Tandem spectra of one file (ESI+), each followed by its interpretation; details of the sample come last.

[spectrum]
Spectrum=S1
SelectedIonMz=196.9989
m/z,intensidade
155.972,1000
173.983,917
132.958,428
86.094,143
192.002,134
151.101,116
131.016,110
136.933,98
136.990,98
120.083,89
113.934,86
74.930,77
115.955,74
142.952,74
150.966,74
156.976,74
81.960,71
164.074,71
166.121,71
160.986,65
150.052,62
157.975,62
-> Likely inorganic or metal-containing ion. Estimated probability 0.80. RT = 3.9 min

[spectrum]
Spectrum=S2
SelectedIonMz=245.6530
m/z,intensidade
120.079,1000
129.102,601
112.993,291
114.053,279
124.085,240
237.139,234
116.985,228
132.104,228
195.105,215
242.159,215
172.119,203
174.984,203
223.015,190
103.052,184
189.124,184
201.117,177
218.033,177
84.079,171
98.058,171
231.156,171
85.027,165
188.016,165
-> No formula scored well. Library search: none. RT = 3.9 min

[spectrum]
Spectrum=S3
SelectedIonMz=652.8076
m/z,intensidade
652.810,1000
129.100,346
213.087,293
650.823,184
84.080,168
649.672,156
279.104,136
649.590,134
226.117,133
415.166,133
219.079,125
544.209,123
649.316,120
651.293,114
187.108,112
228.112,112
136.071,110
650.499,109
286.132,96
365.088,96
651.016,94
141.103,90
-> Small ions: 84.080 C5H10N+. No formula scored well. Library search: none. RT = 3.9 min

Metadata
Organism: Mus musculus
MS platform: Bruker impact HD (Q-TOF)
Preparation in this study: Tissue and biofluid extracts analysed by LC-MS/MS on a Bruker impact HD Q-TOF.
Sample: time: embryonic day 17.5
Dataset: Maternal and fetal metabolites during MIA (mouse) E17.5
Keywords: Microbiome, pregnancy, fetomaternal
Accession: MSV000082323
